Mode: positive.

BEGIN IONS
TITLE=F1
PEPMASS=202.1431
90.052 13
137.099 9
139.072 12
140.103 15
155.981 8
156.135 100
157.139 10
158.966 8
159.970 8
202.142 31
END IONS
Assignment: Best ion formula, uncertain: C10H20NO3+. Retention time: 2.2 min.

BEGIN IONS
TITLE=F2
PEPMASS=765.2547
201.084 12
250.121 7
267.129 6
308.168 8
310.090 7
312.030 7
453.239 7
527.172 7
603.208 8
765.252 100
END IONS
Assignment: Best ion formula, uncertain: C34H46NaO18+. This scan alone may not settle the call. Retention time: 2.5 min.
Chance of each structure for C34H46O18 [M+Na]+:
Eleutheroside E, COc1cc(C2OCC3C(c4cc(OC)c(OC5OC(CO)C(O)C(O)C5O)c(OC)c4)OCC23)cc(OC)c1OC1OC(CO)C(O)C(O)C1O: 25%
not listed: 75%

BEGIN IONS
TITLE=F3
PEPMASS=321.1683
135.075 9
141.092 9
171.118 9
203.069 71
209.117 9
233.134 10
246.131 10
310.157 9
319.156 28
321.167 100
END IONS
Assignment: Fragments with one fitting formula: 141.092 C8H13O2+. Formula: undetermined. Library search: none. Retention time: 3.2 min.

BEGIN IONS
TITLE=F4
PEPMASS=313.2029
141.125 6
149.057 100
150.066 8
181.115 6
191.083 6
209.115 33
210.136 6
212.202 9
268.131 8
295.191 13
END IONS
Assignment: [M+H]+ of C17H28O5; best candidate, uncertain: Arteether, CCOC1OC2OC3(C)CCC4C(C)CCC(C1C)C24OO3. This scan alone may not settle the call. Retention time: 3.3 min.
Peak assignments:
141.125: C9H17O+
149.057: C9H9O2+
209.115: C12H17O3+
295.191: C17H27O4+
Chance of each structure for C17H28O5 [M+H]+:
Arteether, CCOC1OC2OC3(C)CCC4C(C)CCC(C1C)C24OO3: 50%
CC1CCC2C(C)C(CCO)OC3OC4(C)CCC1C32OO4: 5%
not listed: 45%

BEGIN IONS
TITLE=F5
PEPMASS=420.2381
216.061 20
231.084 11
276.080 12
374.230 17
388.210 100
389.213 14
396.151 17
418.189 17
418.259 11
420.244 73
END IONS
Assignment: Precursor loses CH4O to 388.210, CH2O2 to 374.230. Formula: undetermined. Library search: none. Retention time: 3.8 min.

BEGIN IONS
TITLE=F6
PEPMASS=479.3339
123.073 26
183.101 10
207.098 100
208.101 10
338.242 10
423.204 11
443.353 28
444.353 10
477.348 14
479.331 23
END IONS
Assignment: Ion C26H48NaO6+, likely [M+Na]+ of C26H48O6; structure open. This scan alone may not settle the call. Retention time: 5.3 min.
Peak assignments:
183.101: C10H15O3+
207.098: C10H16NaO3+
479.331: C26H48NaO6+ precursor

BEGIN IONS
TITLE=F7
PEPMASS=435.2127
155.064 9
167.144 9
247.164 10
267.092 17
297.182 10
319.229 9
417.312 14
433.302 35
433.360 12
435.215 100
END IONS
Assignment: Fragments with one fitting formula: 167.144 C11H19O+. Formula: undetermined. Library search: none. Retention time: 5.4 min.

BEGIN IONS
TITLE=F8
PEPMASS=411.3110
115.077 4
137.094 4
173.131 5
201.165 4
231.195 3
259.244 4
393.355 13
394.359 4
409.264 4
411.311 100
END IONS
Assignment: Formula: undetermined. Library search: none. Retention time: 5.5 min.

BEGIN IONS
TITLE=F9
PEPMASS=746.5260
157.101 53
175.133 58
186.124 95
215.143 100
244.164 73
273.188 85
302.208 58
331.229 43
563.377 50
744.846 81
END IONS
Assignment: Fragments with one fitting formula: 157.101 C12H13+. Formula: undetermined. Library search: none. Retention time: 6.1 min.

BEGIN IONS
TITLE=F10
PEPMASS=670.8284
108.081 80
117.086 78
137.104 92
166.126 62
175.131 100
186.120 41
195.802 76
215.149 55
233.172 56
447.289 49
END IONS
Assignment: Fragments with one fitting formula: 108.081 C7H10N+. Formula: undetermined. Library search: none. Retention time: 6.3 min.

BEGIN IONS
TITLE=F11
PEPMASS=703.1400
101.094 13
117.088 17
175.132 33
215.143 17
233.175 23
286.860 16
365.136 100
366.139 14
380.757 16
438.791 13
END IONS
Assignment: Tentative formulas, best first: C22H31N4O22+ (69% of fragment height). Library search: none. Retention time: 6.8 min.

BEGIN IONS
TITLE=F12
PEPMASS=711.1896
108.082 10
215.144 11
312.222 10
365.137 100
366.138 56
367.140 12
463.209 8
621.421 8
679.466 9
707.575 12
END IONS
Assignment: Fragments with one fitting formula: 108.082 C7H10N+. Formula: undetermined. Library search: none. Retention time: 7.0 min.

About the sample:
Sample origin: Homo sapiens
Instrument: maXis
Study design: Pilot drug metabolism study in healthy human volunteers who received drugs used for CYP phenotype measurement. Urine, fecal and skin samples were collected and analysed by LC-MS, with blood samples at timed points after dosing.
Clinical group: healthy
Material: skin
Study: DrugMetabolism
Accession: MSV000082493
